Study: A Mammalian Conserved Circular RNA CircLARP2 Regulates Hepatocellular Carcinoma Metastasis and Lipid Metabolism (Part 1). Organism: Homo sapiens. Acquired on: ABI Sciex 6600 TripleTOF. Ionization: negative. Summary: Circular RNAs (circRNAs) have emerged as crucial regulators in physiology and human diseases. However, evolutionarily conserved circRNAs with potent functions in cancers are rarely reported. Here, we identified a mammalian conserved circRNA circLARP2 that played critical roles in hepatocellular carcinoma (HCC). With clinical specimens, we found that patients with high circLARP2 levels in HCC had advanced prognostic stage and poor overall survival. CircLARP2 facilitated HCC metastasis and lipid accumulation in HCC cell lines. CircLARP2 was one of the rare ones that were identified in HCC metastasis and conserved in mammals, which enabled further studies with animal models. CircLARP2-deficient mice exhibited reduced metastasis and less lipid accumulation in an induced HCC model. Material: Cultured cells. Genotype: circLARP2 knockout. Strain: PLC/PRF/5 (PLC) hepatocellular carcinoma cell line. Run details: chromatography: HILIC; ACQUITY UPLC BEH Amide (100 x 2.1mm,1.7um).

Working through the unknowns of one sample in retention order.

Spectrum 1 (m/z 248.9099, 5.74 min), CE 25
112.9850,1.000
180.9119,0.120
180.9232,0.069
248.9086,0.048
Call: Reads as inorganic or metal-containing ion. Estimated probability 0.80. The spectrum may be mixed.

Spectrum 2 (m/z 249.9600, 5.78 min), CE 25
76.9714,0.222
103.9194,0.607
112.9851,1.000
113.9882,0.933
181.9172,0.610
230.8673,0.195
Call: Reads as inorganic or metal-containing ion. Estimated probability 0.80.

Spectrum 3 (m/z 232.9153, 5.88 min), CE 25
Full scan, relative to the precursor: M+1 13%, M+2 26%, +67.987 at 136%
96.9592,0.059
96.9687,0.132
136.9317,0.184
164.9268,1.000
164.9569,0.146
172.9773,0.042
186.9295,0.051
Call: Reads as inorganic or metal-containing ion. Estimated probability 0.80.

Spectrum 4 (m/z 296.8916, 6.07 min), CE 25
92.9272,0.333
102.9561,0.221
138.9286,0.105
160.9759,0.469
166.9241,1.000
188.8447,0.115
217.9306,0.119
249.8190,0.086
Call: Reads as inorganic or metal-containing ion. Estimated probability 0.80. The spectrum may be mixed.

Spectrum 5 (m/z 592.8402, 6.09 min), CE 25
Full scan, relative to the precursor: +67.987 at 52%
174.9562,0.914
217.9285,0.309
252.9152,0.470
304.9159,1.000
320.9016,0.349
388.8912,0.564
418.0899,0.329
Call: Reads as inorganic or metal-containing ion. Estimated probability 0.80.

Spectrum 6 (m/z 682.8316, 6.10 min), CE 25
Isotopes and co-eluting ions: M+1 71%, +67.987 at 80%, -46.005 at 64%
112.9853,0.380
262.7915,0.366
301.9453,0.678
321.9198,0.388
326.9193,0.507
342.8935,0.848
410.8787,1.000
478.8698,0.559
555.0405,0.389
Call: Reads as inorganic or metal-containing ion. Estimated probability 0.65.

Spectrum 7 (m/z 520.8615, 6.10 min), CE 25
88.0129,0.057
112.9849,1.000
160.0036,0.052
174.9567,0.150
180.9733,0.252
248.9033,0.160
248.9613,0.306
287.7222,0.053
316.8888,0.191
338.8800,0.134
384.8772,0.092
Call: Reads as inorganic or metal-containing ion. Estimated probability 0.80. The spectrum may be mixed.

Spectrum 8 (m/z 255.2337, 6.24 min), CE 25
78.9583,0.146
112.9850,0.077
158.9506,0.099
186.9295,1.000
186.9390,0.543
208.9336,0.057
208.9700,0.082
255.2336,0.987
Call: Ion formula C16H31O2-; adduct and structure open. Possibly formed in the source. Much of the strong signal is not assigned to this ion. The spectrum may be mixed.

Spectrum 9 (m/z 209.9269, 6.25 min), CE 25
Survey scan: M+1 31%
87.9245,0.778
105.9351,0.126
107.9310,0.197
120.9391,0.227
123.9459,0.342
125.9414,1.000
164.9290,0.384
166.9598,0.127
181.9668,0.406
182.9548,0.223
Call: Reads as inorganic or metal-containing ion. Estimated probability 0.80.

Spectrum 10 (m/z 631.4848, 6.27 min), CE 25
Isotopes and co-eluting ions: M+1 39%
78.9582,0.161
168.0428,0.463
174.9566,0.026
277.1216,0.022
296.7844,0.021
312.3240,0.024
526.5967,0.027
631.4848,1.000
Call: Best ion formula, uncertain: C34H68N2O6P-. A better scan would help confirm this. Estimated probability 0.72.
Peak formulas, by exact mass: 631.4848: C34H68N2O6P- (precursor) | 277.1216: C12H22O5P- | 168.0428: C4H11NO4P-

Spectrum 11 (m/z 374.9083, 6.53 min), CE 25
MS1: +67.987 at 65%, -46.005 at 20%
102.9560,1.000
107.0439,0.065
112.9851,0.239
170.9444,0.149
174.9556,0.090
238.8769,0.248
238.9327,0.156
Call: Reads as salt cluster ion (C5H5O10ClNa5-). A better scan would help confirm this. Estimated probability 0.95.

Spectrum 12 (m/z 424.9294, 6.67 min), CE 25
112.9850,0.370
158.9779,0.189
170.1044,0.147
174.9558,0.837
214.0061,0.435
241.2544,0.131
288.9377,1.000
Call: Reads as inorganic or metal-containing ion. Estimated probability 0.80. The spectrum may be mixed.

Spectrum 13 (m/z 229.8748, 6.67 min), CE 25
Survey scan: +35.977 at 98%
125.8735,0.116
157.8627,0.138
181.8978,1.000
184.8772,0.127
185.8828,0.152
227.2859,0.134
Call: Reads as inorganic or metal-containing ion. Estimated probability 0.80.

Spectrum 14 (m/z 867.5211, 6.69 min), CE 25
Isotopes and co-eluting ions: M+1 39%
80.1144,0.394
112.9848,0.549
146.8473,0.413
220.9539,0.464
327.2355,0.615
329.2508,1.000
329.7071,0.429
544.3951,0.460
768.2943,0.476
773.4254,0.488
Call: Best ion formula, uncertain: C50H76O10P-. Much of the strong signal is not assigned to this ion.

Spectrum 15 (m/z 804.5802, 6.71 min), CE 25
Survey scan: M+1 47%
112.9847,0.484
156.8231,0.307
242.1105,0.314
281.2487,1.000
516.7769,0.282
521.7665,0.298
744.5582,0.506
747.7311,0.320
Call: Best ion formula, uncertain: C43H83NO10P-. Class: Glycerophospholipids. Estimated probability 0.59.
Peak formulas, by exact mass: 744.5582: C41H79NO8P- | 281.2487: C18H33O2-

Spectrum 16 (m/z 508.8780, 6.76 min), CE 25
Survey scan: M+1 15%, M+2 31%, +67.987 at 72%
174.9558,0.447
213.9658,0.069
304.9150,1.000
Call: Reads as inorganic or metal-containing ion. Estimated probability 0.80.
